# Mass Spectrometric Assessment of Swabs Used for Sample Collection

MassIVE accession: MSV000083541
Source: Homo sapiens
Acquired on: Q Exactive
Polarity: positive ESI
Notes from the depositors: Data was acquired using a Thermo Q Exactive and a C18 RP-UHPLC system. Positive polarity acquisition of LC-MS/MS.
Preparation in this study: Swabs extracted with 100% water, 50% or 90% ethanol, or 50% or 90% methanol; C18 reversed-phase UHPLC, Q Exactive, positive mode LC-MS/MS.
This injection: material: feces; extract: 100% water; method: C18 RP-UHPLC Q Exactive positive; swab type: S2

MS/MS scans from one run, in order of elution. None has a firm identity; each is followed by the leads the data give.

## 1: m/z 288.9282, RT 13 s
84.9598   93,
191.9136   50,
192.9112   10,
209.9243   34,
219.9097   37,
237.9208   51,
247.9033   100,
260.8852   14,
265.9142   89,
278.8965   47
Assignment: Reads as inorganic or metal-containing ion.

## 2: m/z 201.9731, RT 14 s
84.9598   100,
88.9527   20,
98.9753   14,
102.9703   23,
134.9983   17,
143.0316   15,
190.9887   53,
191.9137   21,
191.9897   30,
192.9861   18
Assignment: Likely calcium adduct ion: CaC9H5NCl+.

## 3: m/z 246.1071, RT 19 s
70.0654   16 "C4H8N+",
72.0810   26 "C4H10N+",
84.0809   10 "C5H10N+",
86.0965   26 "C5H12N+",
113.0345   15 "C4H5N2O2+",
132.0767   28 "C4H10N3O2+",
186.0878   28 "C7H12N3O3+ (loss of C2H4O2)",
200.1280   17,
228.1236   17,
246.1086   100 "C9H16N3O5+ precursor"
Assignment: C9H16N3O5+; most likely C9H15N3O5 as [M+H]+. No structure assigned.

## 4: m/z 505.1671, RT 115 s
58.9988   5,
74.0035   7,
77.0917   5,
137.0598   13 "C8H9O2+",
203.0527   100 "C6H12NaO6+",
225.8084   6,
274.1420   7,
334.8195   7,
445.3901   7,
505.1670   32 "C23H30NaO11+ precursor"
Assignment: [M+Na]+ of C23H30O11; a weak lead is Hovetrichoside A, COc1cc(C(CO)C(OC2OC(CO)C(O)C(O)C2O)c2ccc(O)c(OC)c2)ccc1O or something close to it.
Structure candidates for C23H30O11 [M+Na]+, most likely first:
  Hovetrichoside A, COc1cc(C(CO)C(OC2OC(CO)C(O)C(O)C2O)c2ccc(O)c(OC)c2)ccc1O, p=0.57
  something else, p=0.43

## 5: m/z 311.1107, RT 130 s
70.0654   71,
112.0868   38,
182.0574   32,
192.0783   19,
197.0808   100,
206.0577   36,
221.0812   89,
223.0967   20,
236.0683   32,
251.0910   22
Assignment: Losses from the precursor: C2H4O2 to 251.0910. By mass alone: 112.0868 C5H10N3+, 70.0654 C4H8N+.

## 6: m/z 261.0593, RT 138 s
81.0336   60 "C5H5O+",
83.0492   34 "C5H7O+",
99.0440   32 "C5H7O2+",
109.0282   69 "C6H5O2+",
111.0445   11 "C6H7O2+",
127.0392   46 "C6H7O3+",
139.0391   13 "C7H7O3+",
157.0493   14 "C7H9O4+",
185.0444   79 "C8H9O5+ (loss of C2H4O3)",
215.0551   100 "C9H11O6+ (loss of CH2O2)"
Assignment: Ion formula probably C10H13O8+.

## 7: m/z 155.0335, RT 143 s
72.9374   16,
90.9477   6,
95.0491   3,
97.0284   100 "C5H5O2+ (loss of C2H2O2)",
98.0318   3,
112.0474   6,
113.9637   26,
126.0632   3,
131.9743   12,
155.0339   85 "C7H7O4+ precursor"
Assignment: Ion formula probably C7H7O4+.
Structure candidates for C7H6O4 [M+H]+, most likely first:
  1,3-benzodioxole-5,6-diol, Oc1cc2c(cc1O)OCO2, p=0.14
  1,3-benzodioxole-4,6-diol, Oc1cc(O)c2c(c1)OCO2, p=0.13
  1,3-benzodioxole-4,5-diol, Oc1ccc2c(c1O)OCO2, p=0.05
  1,3-benzodioxole-4,7-diol, Oc1ccc(O)c2c1OCO2, p=0.03
  3-prop-2-ynyl-1,4-dioxane-2,6-dione, C#CCC1OCC(=O)OC1=O, p=0.03
  something else, p=0.62

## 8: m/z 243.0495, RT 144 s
81.0337   18 "C5H5O+",
95.0857   9,
102.0913   24,
109.0284   20 "C6H5O2+",
111.0442   10 "C6H7O2+",
123.0804   21,
139.0391   10 "C7H7O3+",
183.0289   16 "C8H7O5+ (loss of C2H4O2)",
185.0448   13 "C8H9O5+ (loss of C2H2O2)",
243.0503   100 "C10H11O7+ precursor"
Assignment: Ion formula probably C10H11O7+.

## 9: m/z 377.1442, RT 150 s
83.0856   11 "C6H11+",
149.0591   7 "C9H9O2+",
180.1382   61 "C11H18NO+",
182.1173   12 "C10H16NO2+",
220.1337   33 "C13H18NO2+",
233.1670   8,
234.1495   36 "C14H20NO2+",
299.2104   7,
323.1958   8,
359.2325   100
Assignment: Composition C17H21N4O6+; not identified further. A better scan would help confirm this.

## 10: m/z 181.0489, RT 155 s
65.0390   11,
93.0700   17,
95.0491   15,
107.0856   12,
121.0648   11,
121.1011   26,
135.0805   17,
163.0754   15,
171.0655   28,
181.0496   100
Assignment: Composition C9H9O4+; not identified further. May be an in-source fragment.

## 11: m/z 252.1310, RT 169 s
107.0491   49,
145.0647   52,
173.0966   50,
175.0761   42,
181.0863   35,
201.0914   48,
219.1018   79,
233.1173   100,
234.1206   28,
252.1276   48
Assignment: Not annotated.

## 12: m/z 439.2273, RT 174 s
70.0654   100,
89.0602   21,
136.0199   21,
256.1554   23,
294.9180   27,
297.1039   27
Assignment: By mass alone: 89.0602 C4H9O2+, 70.0654 C4H8N+.

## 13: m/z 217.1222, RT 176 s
81.0335   25 "C5H5O+",
81.0701   26 "C6H9+",
109.0651   23 "C7H9O+",
113.9637   42,
121.0650   50 "C8H9O+ (loss of C6H8O)",
150.9841   100,
161.0962   22 "C11H13O+ (loss of C3H4O)",
199.1110   30 "C14H15O+ (loss of H2O)",
212.9848   38,
217.1230   65 "C14H17O2+ precursor"
Assignment: Ion formula probably C14H17O2+.
Structure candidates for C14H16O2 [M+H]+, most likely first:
  2-[(4-methoxyphenyl)methylidene]cyclohexan-1-one, COc1ccc(C=C2CCCCC2=O)cc1, p=0.04
  C=C1CC=CC2(C)CC3OC(=O)C=C3CC12, p=0.04
  Ochracene D, CC1CCC2(C)C=CC(=O)C=C2C=C1C=O, p=0.03
  something else, p=0.89

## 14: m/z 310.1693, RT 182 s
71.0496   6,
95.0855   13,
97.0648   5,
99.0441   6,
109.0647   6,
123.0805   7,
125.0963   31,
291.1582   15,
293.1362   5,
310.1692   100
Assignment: By mass alone: 125.0963 C8H13O+, 123.0805 C8H11O+, 109.0647 C7H9O+, 99.0441 C5H7O2+, 97.0648 C6H9O+, 95.0855 C7H11+, 71.0496 C4H7O+.

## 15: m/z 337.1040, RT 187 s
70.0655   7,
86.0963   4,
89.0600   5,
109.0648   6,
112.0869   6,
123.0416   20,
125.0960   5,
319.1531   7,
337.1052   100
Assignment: By mass alone: 125.0960 C8H13O+, 112.0869 C5H10N3+, 109.0648 C7H9O+, 89.0600 C4H9O2+, 86.0963 C5H12N+, 70.0655 C4H8N+.

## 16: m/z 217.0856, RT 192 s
91.0544   5 "C7H7+",
156.0572   35 "C11H8O+•",
157.1017   11,
159.1176   4,
161.0964   3 "C11H13O+ (loss of C2O2)",
175.0751   3 "C11H11O2+ (loss of C2H2O)",
184.0517   4 "C12H8O2+•",
199.1108   3,
202.0628   15 "C12H10O3+•",
217.0860   100 "C13H13O3+ precursor"
Assignment: Composition C13H13O3+; not identified further. A better scan would help confirm this.

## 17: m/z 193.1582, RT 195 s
95.0855   24 "C7H11+ (loss of C6H10O)",
107.0855   23 "C8H11+ (loss of C5H10O)",
109.1012   38 "C8H13+ (loss of C5H8O)",
123.0804   26 "C8H11O+ (loss of C5H10)",
133.1011   28 "C10H13+ (loss of C3H8O)",
135.0440   39,
135.1168   34 "C10H15+ (loss of C3H6O)",
137.0962   23 "C9H13O+ (loss of C4H8)",
175.1481   29 "C13H19+ (loss of H2O)",
193.1587   100 "C13H21O+ precursor"
Assignment: Composition C13H21O+; not identified further.
Structure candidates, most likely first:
  Ionone, CC(=O)C=CC1C(C)=CCCC1(C)C as [M+H]+, p=0.14
  4-(6,6-dimethyl-2-bicyclo[3.1.1]hept-2-enyl)butan-2-one, CC(=O)CCC1=CCC2CC1C2(C)C as [M+H]+, p=0.03
  C=C1CCC(O)C(C)(C)C1CCC(C)=O as [M+H-H2O]+, p=0.03
  something else, p=0.80

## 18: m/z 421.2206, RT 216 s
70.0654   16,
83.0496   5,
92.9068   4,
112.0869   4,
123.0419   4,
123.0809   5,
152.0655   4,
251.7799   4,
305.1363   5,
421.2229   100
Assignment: By mass alone: 123.0809 C8H11O+, 112.0869 C5H10N3+, 83.0496 C5H7O+, 70.0654 C4H8N+.

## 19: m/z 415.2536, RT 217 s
87.0443   9 "C4H7O2+",
89.0597   100 "C4H9O2+",
91.9255   4,
95.9946   4,
119.0858   5 "C9H11+",
125.0963   5 "C8H13O+",
126.0910   5,
133.0863   37 "C6H13O3+",
177.1134   4,
233.0786   16
Assignment: [M+H]+ of C18H38O10; probably Nonaethylene glycol, OCCOCCOCCOCCOCCOCCOCCOCCOCCO or a near isomer.
Structure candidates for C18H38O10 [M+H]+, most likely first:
  Nonaethylene glycol, OCCOCCOCCOCCOCCOCCOCCOCCOCCO, p=0.44
  something else, p=0.56

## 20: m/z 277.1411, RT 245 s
81.0701   34 "C6H9+",
93.0698   51 "C7H9+",
95.0856   32 "C7H11+",
107.0855   29 "C8H11+",
109.1011   16 "C8H13+",
121.1013   33 "C9H13+",
125.0597   33 "C7H9O2+",
133.1017   26 "C10H13+",
135.1169   37 "C10H15+",
277.1419   100 "C14H22NaO4+ precursor"
Assignment: C14H22NaO4+; most likely C14H22O4 as [M+Na]+. No structure assigned.

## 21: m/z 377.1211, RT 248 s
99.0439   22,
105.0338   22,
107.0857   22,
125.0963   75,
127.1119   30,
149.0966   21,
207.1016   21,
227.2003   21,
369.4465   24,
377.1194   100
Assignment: By mass alone: 149.0966 C10H13O+, 127.1119 C8H15O+, 125.0963 C8H13O+, 107.0857 C8H11+, 99.0439 C5H7O2+.

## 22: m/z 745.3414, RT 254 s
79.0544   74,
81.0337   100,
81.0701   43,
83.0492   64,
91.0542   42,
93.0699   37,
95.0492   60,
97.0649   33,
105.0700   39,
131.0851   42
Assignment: Candidate ion formulas, none certain: C39H53O14+, score 0.82. The first would be C39H52O14 as [M+H]+. Assuming C39H53O14+: assigned ions: 131.0851 C10H11+, 105.0700 C8H9+, 97.0649 C6H9O+, 95.0492 C6H7O+, 93.0699 C7H9+, 91.0542 C7H7+, 83.0492 C5H7O+, 81.0701 C6H9+, 81.0337 C5H5O+, 79.0544 C6H7+. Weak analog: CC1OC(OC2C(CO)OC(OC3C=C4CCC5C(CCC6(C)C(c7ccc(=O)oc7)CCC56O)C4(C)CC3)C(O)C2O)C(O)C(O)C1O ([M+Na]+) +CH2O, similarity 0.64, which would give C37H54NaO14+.

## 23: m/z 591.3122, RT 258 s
55.0546   10 "C4H7+",
79.0543   20 "C6H7+",
81.0337   27 "C5H5O+",
83.0492   25 "C5H7O+",
95.0490   10 "C6H7O+",
95.0855   10 "C7H11+",
105.0697   9 "C8H9+",
299.1389   100 "C17H19N2O3+",
466.2347   74 "C26H32N3O5+",
591.3162   37 "C28H43N6O8+ precursor"
Assignment: Ion formula probably C28H43N6O8+. This spectrum alone may not be enough to confirm it.

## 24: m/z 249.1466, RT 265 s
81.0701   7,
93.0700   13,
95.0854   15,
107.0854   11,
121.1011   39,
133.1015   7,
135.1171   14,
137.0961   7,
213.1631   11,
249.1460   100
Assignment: By mass alone: 137.0961 C9H13O+, 135.1171 C10H15+, 121.1011 C9H13+, 107.0854 C8H11+, 95.0854 C7H11+, 93.0700 C7H9+, 81.0701 C6H9+.

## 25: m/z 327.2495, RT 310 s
89.0597   54,
133.0860   15,
147.1171   24 "C11H15+",
149.1330   14 "C11H17+",
161.1324   54 "C12H17+",
201.1638   42,
215.1798   25 "C16H23+",
219.0539   12,
309.2577   55,
327.2526   100 "C19H35O4+ precursor"
Assignment: Ion formula probably C19H35O4+.

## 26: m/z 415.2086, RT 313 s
89.0598   100,
97.1014   4 "C7H13+",
125.0967   5 "C8H13O+",
133.0860   43,
136.8896   4,
147.0416   4 "C7H8NaO2+",
177.1123   5,
233.0786   50 "C11H14NaO4+",
415.2091   67 "C22H32NaO6+ precursor"
Assignment: Ion formula probably C22H32NaO6+.

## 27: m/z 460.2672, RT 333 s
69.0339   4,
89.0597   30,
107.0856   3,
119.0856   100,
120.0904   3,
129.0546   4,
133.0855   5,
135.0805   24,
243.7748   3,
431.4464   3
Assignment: By mass alone: 135.0805 C9H11O+, 133.0855 C6H13O3+, 119.0856 C9H11+, 89.0597 C4H9O2+. Candidate ion formulas, none certain: C26H38NO6+, score 0.20.

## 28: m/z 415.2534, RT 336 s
67.0823   2,
83.0857   2,
87.0437   3,
89.0597   66 "C4H9O2+ (*CCOCCO)",
90.0624   2,
119.0855   100 "C9H11+",
120.0885   4,
123.0149   3,
125.0960   5 "C8H13O+",
133.0860   30 "C6H13O3+ (*CCOCCOCCO)"
Assignment: [M+H]+ of C18H38O10, probably Nonaethylene glycol, OCCOCCOCCOCCOCCOCCOCCOCCOCCO. Class: Organooxygen compounds.
Structure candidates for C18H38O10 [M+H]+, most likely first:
  Nonaethylene glycol, OCCOCCOCCOCCOCCOCCOCCOCCOCCO, p=0.86
  something else, p=0.14

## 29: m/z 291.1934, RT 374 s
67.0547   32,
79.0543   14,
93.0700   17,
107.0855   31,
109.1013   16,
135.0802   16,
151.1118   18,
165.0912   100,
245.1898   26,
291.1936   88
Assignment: Losses from the precursor: CH2O2 to 245.1898. By mass alone: 151.1118 C10H15O+, 135.0802 C9H11O+, 109.1013 C8H13+, 107.0855 C8H11+, 93.0700 C7H9+, 79.0543 C6H7+, 67.0547 C5H7+. Candidate ion formulas, none certain: C14H28KN4+, score 0.11.

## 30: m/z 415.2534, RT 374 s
62.9865   4,
84.0091   3,
89.0597   100 "C4H9O2+ (*CCOCCO)",
91.0091   4,
117.0006   4,
133.0860   49 "C6H13O3+ (*CCOCCOCCO)",
164.2094   5,
216.1850   4,
331.2154   5,
358.7936   5
Assignment: [M+H]+ of C18H38O10, probably Nonaethylene glycol, OCCOCCOCCOCCOCCOCCOCCOCCOCCO.
Structure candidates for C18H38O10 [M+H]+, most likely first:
  Nonaethylene glycol, OCCOCCOCCOCCOCCOCCOCCOCCOCCO, p=0.84
  something else, p=0.16
